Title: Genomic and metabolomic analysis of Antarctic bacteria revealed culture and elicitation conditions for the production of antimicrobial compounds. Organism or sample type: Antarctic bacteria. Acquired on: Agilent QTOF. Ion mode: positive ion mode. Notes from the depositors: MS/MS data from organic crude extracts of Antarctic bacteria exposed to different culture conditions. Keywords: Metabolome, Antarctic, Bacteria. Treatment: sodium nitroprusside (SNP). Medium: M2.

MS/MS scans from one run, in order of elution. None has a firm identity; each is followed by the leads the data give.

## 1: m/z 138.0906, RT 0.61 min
51.022[0.11](C4H3+) 52.029[0.10] 52.944[0.05] 53.039[0.14](C4H5+) 54.046[0.12] 56.048[0.09](C3H6N+) 60.985[0.09] 64.022[0.04] 65.039[0.05](C5H5+) 66.042[0.10] 67.014[0.04] 67.042[0.06] 67.052[0.15] 68.014[0.05](C3H2NO+) 77.037[0.11](C6H5+) 79.041[0.05] 80.048[0.58](C5H6N+) 81.032[0.09](C5H5O+) 81.060[0.03] 81.934[0.13] 83.036[0.17] 91.043[0.03] 93.057[0.11] 94.064[1.00](C6H8N+) 95.071[0.08] 96.042[0.07] 96.074[0.08] 99.011[0.03] 106.060[0.03] 107.067[0.05] 108.043[0.16](C6H6NO+) 110.057[0.05] 120.062[0.04] 122.059[0.48](C7H8NO+) 123.069[0.41] 136.073[0.07]
What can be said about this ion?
Ion C8H12NO+, likely [M+H]+ of C8H11NO; structure open. Class: Pyridines and derivatives. (p = 0.70)

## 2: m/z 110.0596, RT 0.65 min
50.015[0.32] 51.025[0.15] 51.941[0.37] 52.032[0.61] 52.053[0.03] 53.002[0.33](C3HO+) 53.036[0.22] 54.035[0.28](C3H4N+) 55.017[0.22](C3H3O+) 55.934[1.00] 57.932[0.09] 65.039[0.07](C5H5+) 66.032[0.20](C4H4N+) 67.017[0.11](C4H3O+) 67.042[0.90] 78.098[0.17] 80.058[0.36] 81.937[0.14] 94.030[0.26] 95.035[0.31] 110.060[0.13](precursor)
Which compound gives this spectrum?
Ion C6H8NO+, likely [M+H]+ of C6H7NO; structure open. (p = 0.91).
Possible structures for C6H7NO [M+H]+ (probability): 1-Methyl-2-pyridone, Cn1ccccc1=O: 30%; 6-Methyl-3-hydroxypyridine, Cc1ccc(O)cn1: 9%; something else: 61%

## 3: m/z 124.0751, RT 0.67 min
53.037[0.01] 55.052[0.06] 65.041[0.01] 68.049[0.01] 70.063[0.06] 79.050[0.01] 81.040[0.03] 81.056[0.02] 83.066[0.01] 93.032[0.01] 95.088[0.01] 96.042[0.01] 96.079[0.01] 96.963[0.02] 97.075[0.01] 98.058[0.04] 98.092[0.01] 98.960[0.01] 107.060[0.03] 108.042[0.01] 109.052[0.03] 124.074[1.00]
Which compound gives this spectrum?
Ion C7H10NO+, likely [M+H]+ of C7H9NO; structure open.

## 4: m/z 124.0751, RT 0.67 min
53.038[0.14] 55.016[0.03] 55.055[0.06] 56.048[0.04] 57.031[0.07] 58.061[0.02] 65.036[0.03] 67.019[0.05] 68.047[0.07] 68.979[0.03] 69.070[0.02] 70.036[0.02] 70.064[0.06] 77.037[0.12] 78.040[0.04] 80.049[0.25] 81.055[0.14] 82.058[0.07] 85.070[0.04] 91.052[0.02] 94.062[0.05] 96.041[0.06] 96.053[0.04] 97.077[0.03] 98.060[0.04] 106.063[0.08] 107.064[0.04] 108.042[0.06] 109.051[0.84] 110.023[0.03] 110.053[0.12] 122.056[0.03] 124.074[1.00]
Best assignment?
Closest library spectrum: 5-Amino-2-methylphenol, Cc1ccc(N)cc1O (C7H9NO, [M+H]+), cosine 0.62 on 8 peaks; too weak to name it. Tentative formulas, best first: C7H10NO+ (49% of fragment height). The first would be C7H9NO as [M+H]+. Assuming C7H10NO+: fragments: 98.060 C5H8NO+, 80.049 C5H6N+, 77.037 C6H5+, 70.064 C4H8N+, 67.019 C4H3O+, 55.055 C4H7+, 53.038 C4H5+.

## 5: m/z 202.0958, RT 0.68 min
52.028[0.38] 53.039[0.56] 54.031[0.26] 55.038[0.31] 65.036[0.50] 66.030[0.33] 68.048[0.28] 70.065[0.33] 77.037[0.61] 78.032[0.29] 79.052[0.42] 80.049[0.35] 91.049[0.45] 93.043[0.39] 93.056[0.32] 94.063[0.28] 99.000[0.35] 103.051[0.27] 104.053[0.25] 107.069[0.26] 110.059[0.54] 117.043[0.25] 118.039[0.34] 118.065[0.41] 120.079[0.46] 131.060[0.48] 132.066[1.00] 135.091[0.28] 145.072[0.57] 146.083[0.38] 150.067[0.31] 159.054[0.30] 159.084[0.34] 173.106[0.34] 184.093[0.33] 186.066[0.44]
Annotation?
Tentative composition C11H12N3O+. Much of the strong signal is not assigned to this ion.

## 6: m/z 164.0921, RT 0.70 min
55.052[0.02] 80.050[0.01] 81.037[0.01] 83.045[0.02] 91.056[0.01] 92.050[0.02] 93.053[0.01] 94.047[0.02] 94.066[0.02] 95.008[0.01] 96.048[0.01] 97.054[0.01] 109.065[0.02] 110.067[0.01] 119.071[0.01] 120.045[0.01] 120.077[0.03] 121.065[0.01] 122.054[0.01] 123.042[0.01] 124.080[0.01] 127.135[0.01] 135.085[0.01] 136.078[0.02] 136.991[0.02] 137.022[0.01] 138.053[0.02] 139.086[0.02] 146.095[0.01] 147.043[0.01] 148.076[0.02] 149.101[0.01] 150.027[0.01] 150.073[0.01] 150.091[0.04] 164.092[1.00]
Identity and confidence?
Tentative composition C7H10N5+. A better scan would help confirm this.

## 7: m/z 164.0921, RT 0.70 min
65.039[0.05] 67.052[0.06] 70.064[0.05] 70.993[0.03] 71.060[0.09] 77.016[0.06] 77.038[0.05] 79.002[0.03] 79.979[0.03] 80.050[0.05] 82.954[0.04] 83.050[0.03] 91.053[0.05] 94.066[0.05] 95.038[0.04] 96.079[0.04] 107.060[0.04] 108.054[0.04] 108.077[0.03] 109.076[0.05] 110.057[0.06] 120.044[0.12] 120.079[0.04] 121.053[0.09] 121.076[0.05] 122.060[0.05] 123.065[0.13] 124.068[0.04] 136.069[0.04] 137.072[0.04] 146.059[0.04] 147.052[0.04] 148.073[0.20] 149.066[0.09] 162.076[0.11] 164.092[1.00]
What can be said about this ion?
Tentative composition C7H10N5+.

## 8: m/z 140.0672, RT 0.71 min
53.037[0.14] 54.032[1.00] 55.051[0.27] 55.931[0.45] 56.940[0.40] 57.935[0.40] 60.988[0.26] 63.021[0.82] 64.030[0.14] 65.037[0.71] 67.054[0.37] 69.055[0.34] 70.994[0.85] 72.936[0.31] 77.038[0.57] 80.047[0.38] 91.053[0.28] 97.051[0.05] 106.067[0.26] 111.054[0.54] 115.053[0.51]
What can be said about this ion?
Composition C5H11NNaO2+; not identified further. This ion alone may not settle the call. Much of the strong signal is not assigned to this ion.
